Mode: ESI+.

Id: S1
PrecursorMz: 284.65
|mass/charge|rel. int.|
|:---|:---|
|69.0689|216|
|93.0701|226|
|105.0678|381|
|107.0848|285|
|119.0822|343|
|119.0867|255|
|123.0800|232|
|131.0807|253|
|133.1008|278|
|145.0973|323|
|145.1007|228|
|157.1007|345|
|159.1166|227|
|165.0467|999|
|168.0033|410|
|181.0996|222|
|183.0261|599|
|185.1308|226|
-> Formula: undetermined. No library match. It comes off at 1452 s.

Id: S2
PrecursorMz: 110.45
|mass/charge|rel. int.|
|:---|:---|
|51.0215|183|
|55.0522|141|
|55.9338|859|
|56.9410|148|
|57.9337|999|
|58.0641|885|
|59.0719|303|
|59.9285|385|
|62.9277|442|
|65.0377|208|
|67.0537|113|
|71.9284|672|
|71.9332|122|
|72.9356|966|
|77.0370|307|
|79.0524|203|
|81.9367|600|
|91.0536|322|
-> Formula: undetermined. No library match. It comes off at 1453 s.

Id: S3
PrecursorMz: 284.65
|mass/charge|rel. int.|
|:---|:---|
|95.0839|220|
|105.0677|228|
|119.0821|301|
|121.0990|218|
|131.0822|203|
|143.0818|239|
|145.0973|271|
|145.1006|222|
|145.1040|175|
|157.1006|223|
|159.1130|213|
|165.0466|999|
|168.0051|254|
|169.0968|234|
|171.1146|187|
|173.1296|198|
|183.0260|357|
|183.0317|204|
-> Formula: undetermined. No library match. It comes off at 1454 s.

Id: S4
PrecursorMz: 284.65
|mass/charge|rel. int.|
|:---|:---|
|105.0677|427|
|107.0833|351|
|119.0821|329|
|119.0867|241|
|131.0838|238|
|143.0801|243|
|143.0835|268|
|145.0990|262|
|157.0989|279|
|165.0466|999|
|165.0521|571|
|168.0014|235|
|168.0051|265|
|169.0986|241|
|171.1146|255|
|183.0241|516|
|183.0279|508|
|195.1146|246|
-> Formula: undetermined. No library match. It comes off at 1454 s.

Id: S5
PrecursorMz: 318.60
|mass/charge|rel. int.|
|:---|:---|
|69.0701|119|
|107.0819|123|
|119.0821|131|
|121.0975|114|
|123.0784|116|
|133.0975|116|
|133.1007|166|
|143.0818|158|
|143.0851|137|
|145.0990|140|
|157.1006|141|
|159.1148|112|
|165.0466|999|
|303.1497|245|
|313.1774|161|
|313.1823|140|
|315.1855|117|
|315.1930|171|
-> Small ions: 107.0819 C3H11N2O2+, 69.0701 C5H9+. Formula: undetermined. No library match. It comes off at 1453 s.

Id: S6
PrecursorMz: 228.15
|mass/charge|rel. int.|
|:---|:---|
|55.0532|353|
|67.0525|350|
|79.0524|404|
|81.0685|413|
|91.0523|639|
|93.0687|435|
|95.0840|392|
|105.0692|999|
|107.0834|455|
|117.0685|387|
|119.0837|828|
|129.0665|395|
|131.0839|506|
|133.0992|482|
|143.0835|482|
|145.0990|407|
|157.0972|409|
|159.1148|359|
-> Formula: undetermined. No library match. It comes off at 1452 s.

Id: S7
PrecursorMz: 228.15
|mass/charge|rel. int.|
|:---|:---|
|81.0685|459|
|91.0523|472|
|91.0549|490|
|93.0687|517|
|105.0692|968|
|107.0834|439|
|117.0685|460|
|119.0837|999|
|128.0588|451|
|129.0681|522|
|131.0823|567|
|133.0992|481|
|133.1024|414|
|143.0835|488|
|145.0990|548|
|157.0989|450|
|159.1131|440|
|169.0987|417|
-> Formula: undetermined. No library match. It comes off at 1452 s.

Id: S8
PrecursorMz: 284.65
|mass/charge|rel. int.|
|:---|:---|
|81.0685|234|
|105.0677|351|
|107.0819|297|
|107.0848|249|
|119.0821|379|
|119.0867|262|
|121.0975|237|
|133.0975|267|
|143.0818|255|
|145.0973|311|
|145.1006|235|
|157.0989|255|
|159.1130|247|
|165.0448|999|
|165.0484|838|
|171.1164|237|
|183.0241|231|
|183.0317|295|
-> Formula: undetermined. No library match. It comes off at 1455 s.

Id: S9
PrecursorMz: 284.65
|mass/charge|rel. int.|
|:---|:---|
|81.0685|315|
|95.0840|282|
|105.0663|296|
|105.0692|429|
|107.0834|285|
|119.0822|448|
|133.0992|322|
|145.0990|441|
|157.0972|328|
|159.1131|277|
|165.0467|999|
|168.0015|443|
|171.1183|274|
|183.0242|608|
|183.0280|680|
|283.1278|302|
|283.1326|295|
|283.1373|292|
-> Formula: undetermined. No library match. It comes off at 1452 s.

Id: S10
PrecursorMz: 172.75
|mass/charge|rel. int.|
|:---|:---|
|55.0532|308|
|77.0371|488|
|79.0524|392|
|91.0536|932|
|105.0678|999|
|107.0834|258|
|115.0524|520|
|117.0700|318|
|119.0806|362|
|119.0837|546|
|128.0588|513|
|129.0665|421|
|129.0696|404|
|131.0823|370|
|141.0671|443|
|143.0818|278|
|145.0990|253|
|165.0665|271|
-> Formula: undetermined. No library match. It comes off at 1452 s.

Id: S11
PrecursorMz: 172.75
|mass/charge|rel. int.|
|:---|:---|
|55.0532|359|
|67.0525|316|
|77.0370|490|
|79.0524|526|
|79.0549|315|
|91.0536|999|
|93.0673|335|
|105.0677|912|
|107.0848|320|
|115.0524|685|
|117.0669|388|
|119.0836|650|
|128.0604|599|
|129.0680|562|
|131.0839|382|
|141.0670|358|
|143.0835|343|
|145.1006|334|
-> Formula: undetermined. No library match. It comes off at 1455 s.

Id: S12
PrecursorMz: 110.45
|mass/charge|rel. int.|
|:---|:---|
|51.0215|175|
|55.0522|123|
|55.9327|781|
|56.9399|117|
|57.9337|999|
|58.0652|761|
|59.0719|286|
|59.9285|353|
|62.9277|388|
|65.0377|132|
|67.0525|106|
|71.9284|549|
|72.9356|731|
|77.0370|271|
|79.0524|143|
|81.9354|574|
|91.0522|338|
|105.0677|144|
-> Formula: undetermined. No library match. It comes off at 1455 s.

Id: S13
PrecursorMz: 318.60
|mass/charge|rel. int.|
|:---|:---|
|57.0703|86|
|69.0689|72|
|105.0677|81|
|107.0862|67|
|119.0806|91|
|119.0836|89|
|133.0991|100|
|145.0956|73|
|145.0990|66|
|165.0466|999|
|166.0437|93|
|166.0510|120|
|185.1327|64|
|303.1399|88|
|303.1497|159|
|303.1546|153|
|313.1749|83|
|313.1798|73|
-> Small ions: 57.0703 C4H9+. Formula: undetermined. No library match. It comes off at 1454 s.

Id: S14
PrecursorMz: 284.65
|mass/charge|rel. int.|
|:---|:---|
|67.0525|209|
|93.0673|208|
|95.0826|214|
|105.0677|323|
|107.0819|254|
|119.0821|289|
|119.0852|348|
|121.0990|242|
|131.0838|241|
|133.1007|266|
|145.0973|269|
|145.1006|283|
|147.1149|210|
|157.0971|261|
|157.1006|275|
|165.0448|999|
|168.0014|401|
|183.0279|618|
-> Formula: undetermined. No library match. It comes off at 1453 s.

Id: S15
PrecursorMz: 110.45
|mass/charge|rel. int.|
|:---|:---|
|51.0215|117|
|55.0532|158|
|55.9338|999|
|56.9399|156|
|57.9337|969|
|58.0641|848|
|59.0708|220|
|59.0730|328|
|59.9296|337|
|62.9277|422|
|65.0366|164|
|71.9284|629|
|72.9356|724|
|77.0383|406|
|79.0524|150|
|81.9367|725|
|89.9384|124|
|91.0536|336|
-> Formula: undetermined. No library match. It comes off at 1454 s.

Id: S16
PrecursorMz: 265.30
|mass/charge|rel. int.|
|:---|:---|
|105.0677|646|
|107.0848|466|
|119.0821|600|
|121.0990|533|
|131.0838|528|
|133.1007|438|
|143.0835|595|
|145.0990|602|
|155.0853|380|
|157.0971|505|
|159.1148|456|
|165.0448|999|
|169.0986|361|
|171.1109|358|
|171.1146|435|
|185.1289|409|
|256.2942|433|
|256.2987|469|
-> Formula: undetermined. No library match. It comes off at 1453 s.

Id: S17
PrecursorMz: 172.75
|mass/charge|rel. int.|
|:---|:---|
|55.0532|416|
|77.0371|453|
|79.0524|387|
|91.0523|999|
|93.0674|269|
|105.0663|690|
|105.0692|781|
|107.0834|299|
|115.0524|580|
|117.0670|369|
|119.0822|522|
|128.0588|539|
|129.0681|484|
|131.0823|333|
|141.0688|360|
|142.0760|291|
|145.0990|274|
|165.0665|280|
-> Formula: undetermined. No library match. It comes off at 1452 s.

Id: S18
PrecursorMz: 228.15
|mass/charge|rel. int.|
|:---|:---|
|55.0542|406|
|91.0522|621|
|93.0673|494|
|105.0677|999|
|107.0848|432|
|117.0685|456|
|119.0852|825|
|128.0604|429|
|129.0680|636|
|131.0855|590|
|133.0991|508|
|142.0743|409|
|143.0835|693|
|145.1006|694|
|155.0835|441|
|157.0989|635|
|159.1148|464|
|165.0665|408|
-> Small ions: 119.0852 C9H11+, 55.0542 C4H7+. Formula: undetermined. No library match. It comes off at 1453 s.

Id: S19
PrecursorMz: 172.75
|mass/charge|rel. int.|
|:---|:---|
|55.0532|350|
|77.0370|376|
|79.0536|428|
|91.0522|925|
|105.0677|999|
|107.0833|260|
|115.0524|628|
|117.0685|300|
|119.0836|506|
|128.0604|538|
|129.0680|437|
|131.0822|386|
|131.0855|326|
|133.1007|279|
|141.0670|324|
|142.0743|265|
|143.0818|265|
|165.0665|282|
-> Formula: undetermined. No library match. It comes off at 1453 s.

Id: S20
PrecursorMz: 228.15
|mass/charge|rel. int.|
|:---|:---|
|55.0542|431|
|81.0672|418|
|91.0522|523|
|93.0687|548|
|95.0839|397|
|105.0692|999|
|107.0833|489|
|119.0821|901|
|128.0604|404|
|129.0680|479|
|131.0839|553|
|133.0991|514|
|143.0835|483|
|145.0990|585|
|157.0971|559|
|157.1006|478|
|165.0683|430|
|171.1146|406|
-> Small ions: 55.0542 C4H7+. Formula: undetermined. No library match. It comes off at 1455 s.

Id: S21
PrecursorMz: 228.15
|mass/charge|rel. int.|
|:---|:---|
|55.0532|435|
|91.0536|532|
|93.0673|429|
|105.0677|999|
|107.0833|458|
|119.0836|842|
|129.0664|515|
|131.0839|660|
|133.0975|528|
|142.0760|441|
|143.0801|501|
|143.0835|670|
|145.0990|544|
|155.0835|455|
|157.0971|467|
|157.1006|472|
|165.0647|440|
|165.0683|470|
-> Formula: undetermined. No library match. It comes off at 1454 s.

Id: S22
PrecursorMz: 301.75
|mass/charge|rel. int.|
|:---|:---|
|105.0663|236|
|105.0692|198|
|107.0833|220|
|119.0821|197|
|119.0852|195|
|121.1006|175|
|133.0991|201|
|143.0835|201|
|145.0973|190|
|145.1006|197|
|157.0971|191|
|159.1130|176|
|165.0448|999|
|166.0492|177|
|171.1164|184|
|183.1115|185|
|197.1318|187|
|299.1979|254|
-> Formula: undetermined. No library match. It comes off at 1455 s.

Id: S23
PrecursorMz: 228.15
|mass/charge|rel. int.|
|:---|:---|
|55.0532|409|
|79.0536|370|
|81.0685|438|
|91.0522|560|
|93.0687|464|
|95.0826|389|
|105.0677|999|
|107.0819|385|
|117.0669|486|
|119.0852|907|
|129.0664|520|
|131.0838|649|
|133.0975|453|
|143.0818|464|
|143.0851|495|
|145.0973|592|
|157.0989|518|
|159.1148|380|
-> Small ions: 119.0852 C9H11+, 107.0819 C3H11N2O2+. Formula: undetermined. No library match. It comes off at 1454 s.

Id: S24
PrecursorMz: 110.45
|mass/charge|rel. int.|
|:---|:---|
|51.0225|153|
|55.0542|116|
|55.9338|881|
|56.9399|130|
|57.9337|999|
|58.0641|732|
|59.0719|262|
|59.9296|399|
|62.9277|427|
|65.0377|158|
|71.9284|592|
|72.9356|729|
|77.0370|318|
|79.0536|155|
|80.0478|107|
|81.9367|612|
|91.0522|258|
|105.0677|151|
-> Formula: undetermined. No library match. It comes off at 1454 s.

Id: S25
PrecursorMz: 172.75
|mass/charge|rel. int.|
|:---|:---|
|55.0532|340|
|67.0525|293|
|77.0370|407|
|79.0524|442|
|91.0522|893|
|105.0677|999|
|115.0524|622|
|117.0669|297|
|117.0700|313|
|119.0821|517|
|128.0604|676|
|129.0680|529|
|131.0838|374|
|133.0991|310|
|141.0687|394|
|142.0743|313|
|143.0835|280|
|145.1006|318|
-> Formula: undetermined. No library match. It comes off at 1454 s.

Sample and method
Organism listed for the study: Water
Method: in-house method, reversed-phase LC-HRMS
Material: river water passive sampler extract
